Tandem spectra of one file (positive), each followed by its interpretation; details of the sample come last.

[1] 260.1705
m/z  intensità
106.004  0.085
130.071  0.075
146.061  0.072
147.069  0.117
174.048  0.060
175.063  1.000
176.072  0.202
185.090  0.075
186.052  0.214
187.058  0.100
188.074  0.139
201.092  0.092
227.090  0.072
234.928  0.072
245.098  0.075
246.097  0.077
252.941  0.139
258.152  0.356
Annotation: Reads as calcium adduct ion (CaC15H26N+). This scan alone may not settle the call. Retention time: 5.6 min.

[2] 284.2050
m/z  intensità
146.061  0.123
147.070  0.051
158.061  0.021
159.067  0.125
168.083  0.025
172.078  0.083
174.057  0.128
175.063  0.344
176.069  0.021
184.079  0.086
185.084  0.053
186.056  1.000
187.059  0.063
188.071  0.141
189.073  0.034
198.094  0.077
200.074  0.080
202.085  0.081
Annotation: Reads as calcium adduct ion (CaC15H32O2+). This scan alone may not settle the call. Retention time: 4.8 min.

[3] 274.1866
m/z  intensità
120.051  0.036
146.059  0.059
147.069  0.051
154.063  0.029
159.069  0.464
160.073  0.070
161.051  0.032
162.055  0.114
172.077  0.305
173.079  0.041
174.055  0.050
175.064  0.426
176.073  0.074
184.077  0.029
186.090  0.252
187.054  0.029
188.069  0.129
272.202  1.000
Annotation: Reads as calcium adduct ion (CaC16H28N+). Retention time: 4.1 min.

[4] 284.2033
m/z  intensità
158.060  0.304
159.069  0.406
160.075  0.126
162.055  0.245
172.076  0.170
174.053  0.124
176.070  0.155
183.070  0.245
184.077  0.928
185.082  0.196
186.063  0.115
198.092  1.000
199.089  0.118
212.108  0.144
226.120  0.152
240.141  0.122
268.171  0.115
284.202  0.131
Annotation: Ion formula probably C19H26NO+. This scan alone may not settle the call. Retention time: 4.4 min.
Fragment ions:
284.202 precursor
268.171 C18H22NO+ (CH4 lost)
240.141 C16H18NO+ (C3H8 lost)
212.108 C14H14NO+ (C5H12 lost)
198.092 C13H12NO+ (C6H14 lost)
184.077 C12H10NO+
172.076 C11H10NO+
158.060 C10H8NO+
Candidates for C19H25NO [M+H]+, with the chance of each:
3-methyl-2-[(E)-non-2-enyl]-1H-quinolin-4-one, CCCCCCC=CCc1[nH]c2ccccc2c(=O)c1C (0.12)
CCCCCCC1CCc2cc(=O)c3ccccc3n2C1 (in silico) (0.03)
3-methyl-2-[(E)-non-1-enyl]-1H-quinolin-4-one, CCCCCCCC=Cc1[nH]c2ccccc2c(=O)c1C (0.03)
none of these (0.82)

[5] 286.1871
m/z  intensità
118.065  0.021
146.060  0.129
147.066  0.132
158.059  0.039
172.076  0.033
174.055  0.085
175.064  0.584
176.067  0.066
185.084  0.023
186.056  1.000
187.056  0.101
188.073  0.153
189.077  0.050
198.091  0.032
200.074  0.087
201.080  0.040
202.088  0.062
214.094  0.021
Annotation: Reads as calcium adduct ion (CaC17H28N+). Retention time: 7.4 min.

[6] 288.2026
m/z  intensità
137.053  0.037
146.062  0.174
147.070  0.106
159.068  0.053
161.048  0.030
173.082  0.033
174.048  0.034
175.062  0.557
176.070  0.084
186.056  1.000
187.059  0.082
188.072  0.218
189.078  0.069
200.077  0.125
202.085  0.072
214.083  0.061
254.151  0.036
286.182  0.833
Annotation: Reads as calcium adduct ion (CaC17H30N+). Retention time: 6.3 min.

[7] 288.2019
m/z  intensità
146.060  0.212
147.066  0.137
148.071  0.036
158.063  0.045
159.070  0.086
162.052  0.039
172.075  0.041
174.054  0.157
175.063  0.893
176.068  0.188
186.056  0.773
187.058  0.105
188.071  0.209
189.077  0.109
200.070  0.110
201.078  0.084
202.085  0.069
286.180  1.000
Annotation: Reads as calcium adduct ion (CaC17H30N+). Retention time: 5.5 min.

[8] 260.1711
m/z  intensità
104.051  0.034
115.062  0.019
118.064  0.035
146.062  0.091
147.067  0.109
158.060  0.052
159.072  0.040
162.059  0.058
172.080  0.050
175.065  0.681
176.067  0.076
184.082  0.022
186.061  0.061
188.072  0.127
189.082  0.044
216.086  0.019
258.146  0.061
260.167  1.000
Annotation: Reads as calcium adduct ion (CaC15H26N+). This scan alone may not settle the call. Retention time: 8.4 min.

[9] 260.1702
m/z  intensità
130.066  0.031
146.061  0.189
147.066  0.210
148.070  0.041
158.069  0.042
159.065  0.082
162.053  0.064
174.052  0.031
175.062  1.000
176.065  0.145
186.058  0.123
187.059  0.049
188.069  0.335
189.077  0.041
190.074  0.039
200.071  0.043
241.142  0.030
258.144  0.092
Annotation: Reads as calcium adduct ion (CaC15H26N+). This scan alone may not settle the call. Retention time: 7.8 min.

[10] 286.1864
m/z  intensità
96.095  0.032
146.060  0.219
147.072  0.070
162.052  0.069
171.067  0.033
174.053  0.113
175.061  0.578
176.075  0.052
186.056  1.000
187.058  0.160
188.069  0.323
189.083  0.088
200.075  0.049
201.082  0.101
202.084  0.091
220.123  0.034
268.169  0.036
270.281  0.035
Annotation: Reads as calcium adduct ion (CaC15H29NNa+). Retention time: 6.5 min.

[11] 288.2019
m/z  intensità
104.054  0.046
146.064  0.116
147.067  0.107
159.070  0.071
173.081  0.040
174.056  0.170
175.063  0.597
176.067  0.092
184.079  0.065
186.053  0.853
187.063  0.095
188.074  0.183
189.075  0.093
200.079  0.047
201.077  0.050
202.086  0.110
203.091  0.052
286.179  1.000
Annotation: Reads as calcium adduct ion (CaC17H30N+). Retention time: 6.9 min.

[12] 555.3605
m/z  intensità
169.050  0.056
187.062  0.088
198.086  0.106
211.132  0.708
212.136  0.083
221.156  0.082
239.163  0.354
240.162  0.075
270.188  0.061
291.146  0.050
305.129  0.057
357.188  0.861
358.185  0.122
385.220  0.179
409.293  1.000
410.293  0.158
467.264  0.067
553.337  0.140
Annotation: [M+Na]+ of C28H52O9; a weak lead is CCCCCCCCCC(CC(=O)O)OC(=O)CC(CCCCCCC)OC1OC(C)C(O)C(O)C1O or something close to it. Class: Fatty Acyls. Retention time: 5.7 min.
Fragment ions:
467.264 C23H40NaO8+ (C5H12O lost)
409.293 C22H42NaO5+
291.146 C13H23O7+
221.156 C14H21O2+
187.062 C8H11O5+
169.050 C8H9O4+
Candidates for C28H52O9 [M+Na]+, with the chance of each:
CCCCCCCCCC(CC(=O)O)OC(=O)CC(CCCCCCC)OC1OC(C)C(O)C(O)C1O (0.41)
CCCCCCCCCC(CC(=O)OC(CCCCCCC)CC(=O)O)OC1OC(C)C(O)C(O)C1O (0.14)
none of these (0.45)

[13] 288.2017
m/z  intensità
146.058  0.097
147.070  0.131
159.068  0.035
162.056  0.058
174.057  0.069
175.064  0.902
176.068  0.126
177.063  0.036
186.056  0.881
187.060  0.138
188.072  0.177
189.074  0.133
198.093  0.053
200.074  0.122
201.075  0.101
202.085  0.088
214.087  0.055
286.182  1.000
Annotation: Reads as calcium adduct ion (CaC17H30N+). Retention time: 8.1 min.

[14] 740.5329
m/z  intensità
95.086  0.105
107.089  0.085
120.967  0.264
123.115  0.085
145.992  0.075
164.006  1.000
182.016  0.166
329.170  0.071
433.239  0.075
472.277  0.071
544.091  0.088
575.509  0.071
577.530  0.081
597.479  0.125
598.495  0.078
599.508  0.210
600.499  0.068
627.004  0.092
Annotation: Ion formula probably C41H75NO8P+. This scan alone may not settle the call. Some main peaks are unassigned, so the spectrum may be mixed. Retention time: 8.6 min.

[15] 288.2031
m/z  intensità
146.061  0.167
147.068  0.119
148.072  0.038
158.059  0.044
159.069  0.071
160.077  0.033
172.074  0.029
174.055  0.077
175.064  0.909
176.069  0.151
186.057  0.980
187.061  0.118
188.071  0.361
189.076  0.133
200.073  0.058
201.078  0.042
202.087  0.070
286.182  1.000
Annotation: Reads as calcium adduct ion (CaC17H30N+). Retention time: 5.0 min.

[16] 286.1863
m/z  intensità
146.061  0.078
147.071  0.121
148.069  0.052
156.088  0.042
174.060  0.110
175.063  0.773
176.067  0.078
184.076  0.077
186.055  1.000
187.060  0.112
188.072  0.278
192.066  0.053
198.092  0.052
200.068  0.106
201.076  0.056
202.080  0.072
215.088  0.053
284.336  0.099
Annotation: Reads as calcium adduct ion (CaC15H29NNa+). Retention time: 5.7 min.

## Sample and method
Species: Pseudomonas aeruginosa
Instrument: microTOF LC
Sample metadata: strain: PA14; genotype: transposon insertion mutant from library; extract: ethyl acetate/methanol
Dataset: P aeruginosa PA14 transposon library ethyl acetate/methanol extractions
Keywords: proteomics
Accession: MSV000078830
